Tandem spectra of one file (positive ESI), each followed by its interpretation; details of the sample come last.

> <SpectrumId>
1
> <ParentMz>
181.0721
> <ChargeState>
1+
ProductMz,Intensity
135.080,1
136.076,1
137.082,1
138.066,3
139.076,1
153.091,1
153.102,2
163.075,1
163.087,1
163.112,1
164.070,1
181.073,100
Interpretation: [M+H]+ of C7H8N4O2, probably Theobromine, Cn1cnc2c1c(=O)[nH]c(=O)n2C. Eluted at 105 s.

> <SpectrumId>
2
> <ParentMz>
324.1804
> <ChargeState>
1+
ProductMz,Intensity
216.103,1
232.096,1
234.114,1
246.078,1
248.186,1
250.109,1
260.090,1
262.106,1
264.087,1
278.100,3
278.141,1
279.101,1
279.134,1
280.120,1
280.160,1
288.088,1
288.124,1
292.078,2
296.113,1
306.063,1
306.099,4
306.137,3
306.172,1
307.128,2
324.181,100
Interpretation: Ion formula probably C17H26NO5+. Another ion of the same compound would help confirm this. Eluted at 120 s.

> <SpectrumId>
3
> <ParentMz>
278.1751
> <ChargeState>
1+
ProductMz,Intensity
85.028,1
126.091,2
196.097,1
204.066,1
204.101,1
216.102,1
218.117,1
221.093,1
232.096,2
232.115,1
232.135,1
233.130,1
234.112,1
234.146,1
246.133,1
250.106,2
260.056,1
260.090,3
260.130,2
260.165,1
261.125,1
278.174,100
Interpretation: Ion formula probably C16H24NO3+. This spectrum alone may not be enough to confirm it. Eluted at 121 s.

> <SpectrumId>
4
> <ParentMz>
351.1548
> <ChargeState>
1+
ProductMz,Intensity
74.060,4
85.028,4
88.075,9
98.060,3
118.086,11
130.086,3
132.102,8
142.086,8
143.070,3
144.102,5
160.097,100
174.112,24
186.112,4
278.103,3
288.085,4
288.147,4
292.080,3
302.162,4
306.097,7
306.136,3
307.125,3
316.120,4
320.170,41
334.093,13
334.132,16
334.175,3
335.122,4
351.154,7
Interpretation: Low-mass fragments fit 174.112 C8H16NO3+, 160.097 C7H14NO3+, 144.102 C7H14NO2+, 142.086 C7H12NO2+, 132.102 C6H14NO2+, 118.086 C5H12NO2+, 88.075 C4H10NO+. Eluted at 125 s.

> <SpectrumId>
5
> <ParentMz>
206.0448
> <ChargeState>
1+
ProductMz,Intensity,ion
178.049,31,C9H8NO3+ (CO lost)
188.069,1,
188.106,1,
206.044,100,C10H8NO4+ (precursor)
Interpretation: [M+H]+ of C10H7NO4; best candidate, uncertain: xanthurenic acid, O=C(O)c1cc(O)c2cccc(O)c2n1. Likely class: Quinolines and derivatives. Estimated probability 0.58. Eluted at 134 s.
Possible structures for C10H7NO4 [M+H]+ (probability): xanthurenic acid, O=C(O)c1cc(O)c2cccc(O)c2n1 (0.58) | 6-hydroxykynurenic acid, O=C(O)c1cc(=O)c2cc(O)ccc2[nH]1 (0.05) | not listed (0.37)

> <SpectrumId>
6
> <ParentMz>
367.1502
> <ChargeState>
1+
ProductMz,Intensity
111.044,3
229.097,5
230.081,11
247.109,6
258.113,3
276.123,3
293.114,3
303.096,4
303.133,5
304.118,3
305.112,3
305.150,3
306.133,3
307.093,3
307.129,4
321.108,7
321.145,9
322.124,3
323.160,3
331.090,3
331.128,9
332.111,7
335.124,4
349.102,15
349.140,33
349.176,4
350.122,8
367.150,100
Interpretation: The ion is C17H23N2O7+. This scan alone may not settle the call. Eluted at 142 s.

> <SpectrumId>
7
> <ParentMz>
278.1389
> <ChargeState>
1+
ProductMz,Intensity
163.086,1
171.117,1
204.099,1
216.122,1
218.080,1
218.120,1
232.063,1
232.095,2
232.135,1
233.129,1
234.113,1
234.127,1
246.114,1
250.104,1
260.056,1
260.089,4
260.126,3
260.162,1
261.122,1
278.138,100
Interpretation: Ion formula probably C15H20NO4+. Another ion of the same compound would help confirm this. Eluted at 145 s.

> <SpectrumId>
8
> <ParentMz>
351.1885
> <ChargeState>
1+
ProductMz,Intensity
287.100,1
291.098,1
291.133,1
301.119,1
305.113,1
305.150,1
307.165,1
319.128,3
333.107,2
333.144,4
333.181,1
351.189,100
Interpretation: Ion formula probably C16H28N2NaO5+. Another ion of the same compound would help confirm this. Eluted at 179 s.

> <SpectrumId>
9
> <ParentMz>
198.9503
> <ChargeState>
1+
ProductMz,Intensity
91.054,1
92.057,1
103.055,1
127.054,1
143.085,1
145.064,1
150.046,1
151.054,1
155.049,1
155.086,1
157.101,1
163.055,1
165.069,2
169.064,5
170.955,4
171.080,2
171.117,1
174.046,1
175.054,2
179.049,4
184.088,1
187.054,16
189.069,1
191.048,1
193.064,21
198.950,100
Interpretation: Ion formula probably C6H4BrN2O+. Another ion of the same compound would help confirm this. Eluted at 233 s.

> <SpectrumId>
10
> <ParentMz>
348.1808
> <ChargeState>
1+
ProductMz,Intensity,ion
272.200,8,
302.210,7,
304.191,12,C18H26NO3+ (CO2 lost)
348.183,100,C19H26NO5+ (precursor)
Interpretation: Ion formula probably C19H26NO5+. This scan alone may not settle the call. Estimated probability 0.70. Eluted at 246 s.

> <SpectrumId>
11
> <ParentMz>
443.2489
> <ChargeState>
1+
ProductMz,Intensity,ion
59.049,10,C3H7O+
66.937,9,
89.059,17,C4H9O2+
117.054,100,C5H9O3+
133.085,18,C6H13O3+
166.918,6,
170.845,7,
177.054,7,C10H9O3+
194.803,6,
207.113,7,
210.258,7,
238.747,6,
243.896,7,
311.108,7,
337.144,10,
354.946,6,
397.131,12,
411.155,12,
425.164,22,
Interpretation: Likely formula C19H38O11 ([M+H]+, ion C19H39O11+). Estimated probability 0.73. Eluted at 248 s.
Possible structures for C19H38O11 [M+H]+ (probability): O=C(O)CCOCCOCCOCCOCCOCCOCCOCCOCCO (0.44) | COC(=O)COCCOCCOCCOCCOCCOCCOCCOCCO (0.07) | not listed (0.49)

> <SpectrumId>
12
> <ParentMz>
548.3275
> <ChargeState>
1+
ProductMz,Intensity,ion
59.049,4,
72.972,1,
73.065,2,
87.044,5,C4H7O2+
89.059,41,C4H9O2+ (*CCOCCO)
97.065,1,
98.061,1,
103.076,1,
107.070,3,
117.054,100,C5H9O3+
130.087,2,
131.071,2,
133.085,38,C6H13O3+ (*CCOCCOCCO)
157.067,1,
161.080,10,C7H13O4+
171.969,1,
175.098,2,
177.112,7,C8H17O4+ (*CCOCCOCCOCCO)
184.073,5,
220.097,1,
307.824,1,
329.895,1,
466.289,1,
486.223,3,
502.209,3,
514.741,1,
520.668,1,
530.209,6,
Interpretation: [M+NH4]+ of C23H46O13, probably COC(=O)COCCOCCOCCOCCOCCOCCOCCOCCOCCOCCO. Likely class: Carboxylic acids and derivatives. Estimated probability 0.72. Eluted at 270 s.
Possible structures for C23H46O13 [M+NH4]+ (probability): COC(=O)COCCOCCOCCOCCOCCOCCOCCOCCOCCOCCO (0.72) | O=C(O)CCOCCOCCOCCOCCOCCOCCOCCOCCOCCOCCO (0.04) | not listed (0.24)

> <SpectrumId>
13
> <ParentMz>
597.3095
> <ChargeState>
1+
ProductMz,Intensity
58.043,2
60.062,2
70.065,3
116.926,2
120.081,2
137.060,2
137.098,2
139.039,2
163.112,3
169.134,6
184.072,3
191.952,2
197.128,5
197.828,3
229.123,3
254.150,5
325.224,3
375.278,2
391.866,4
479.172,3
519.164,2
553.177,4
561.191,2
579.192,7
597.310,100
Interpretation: Low-mass fragments fit 137.060 C8H9O2+, 70.065 C4H8N+. Eluted at 279 s.

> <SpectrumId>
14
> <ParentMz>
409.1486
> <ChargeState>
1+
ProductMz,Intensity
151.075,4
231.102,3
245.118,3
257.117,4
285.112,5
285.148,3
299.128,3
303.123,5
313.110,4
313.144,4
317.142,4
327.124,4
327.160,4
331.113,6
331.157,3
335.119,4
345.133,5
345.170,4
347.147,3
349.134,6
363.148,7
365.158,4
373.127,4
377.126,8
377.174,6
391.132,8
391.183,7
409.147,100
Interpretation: Ion formula probably C20H25O9+. This scan alone may not settle the call. Eluted at 288 s.

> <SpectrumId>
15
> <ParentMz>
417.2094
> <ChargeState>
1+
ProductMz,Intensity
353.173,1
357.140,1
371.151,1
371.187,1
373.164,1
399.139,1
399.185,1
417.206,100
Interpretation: The ion is C18H34NaO9+. Another ion of the same compound would help confirm this. Eluted at 302 s.

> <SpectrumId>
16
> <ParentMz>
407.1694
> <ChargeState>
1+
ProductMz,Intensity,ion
135.080,4,C9H11O+
201.126,3,C14H17O+
227.106,3,C15H15O2+
231.102,3,C14H15O3+
255.101,3,C16H15O3+
273.112,3,C16H17O4+
283.132,3,C18H19O3+
301.143,4,C18H21O4+
311.128,3,C19H19O4+ (C2H8O4 lost)
315.123,3,
325.142,4,C20H21O4+ (CH6O4 lost)
329.138,5,C19H21O5+ (C2H6O3 lost)
333.137,4,
343.154,7,
347.157,5,
357.137,4,
361.128,4,C19H21O7+ (C2H6O lost)
361.166,7,
363.139,6,
363.178,4,C20H27O6+ (CO2 lost)
371.150,4,
371.185,3,
375.108,4,
375.152,7,
389.111,4,
389.159,14,C21H25O7+ (H2O lost)
389.203,4,
407.170,100,C21H27O8+ (precursor)
Interpretation: Likely formula C21H26O8 ([M+H]+, ion C21H27O8+). Estimated probability 0.75. Eluted at 309 s.

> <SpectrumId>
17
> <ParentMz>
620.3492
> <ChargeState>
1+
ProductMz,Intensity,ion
59.049,5,C3H7O+
89.059,1,
117.054,100,C5H9O3+
118.057,11,
133.085,1,
161.080,11,C7H13O4+
162.084,1,
Interpretation: [M+NH4]+ of C26H50O15; best candidate, uncertain: COC(=O)COCCOCCOCCOCCOCCOCCOCCOCCOCCOCCOCC(=O)OC. Likely class: Carboxylic acids and derivatives. Estimated probability 0.60. Eluted at 320 s.
Possible structures for C26H50O15 [M+NH4]+ (probability): COC(=O)COCCOCCOCCOCCOCCOCCOCCOCCOCCOCCOCC(=O)OC (0.60) | O=C(O)CCOCCOCCOCCOCCOCCOCCOCCOCCOCCOCCOCCC(=O)O (0.04) | not listed (0.36)

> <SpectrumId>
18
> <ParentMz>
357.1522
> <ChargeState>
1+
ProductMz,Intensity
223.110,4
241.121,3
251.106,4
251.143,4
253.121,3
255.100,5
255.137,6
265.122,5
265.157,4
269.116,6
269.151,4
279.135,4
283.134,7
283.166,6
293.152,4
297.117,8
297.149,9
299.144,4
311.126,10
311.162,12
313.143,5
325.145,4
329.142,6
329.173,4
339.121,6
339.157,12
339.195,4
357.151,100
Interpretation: Reads as calcium adduct ion (CaC15H29N2O3S+). Estimated probability 0.53. Eluted at 324 s.

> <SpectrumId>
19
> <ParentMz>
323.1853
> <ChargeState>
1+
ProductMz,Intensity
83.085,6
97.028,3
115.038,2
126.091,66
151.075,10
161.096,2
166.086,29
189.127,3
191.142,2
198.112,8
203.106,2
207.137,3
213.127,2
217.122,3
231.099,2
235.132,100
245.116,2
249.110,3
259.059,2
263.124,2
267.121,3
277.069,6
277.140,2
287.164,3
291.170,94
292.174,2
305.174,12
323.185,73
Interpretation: The ion is C18H27O5+. This scan alone may not settle the call. Eluted at 333 s.

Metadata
Source given for the study: environmental samples
Acquired on: LTQ Orbitrap Elite
Run details: latitude and longitude as deposited: 32.58 N, 117.13 W; extract: PPL solid-phase extraction; material: seawater or river water; setting: surf zone; method: LC-MS/MS positive mode, LTQ Orbitrap Elite; site: Imperial Beach
Project: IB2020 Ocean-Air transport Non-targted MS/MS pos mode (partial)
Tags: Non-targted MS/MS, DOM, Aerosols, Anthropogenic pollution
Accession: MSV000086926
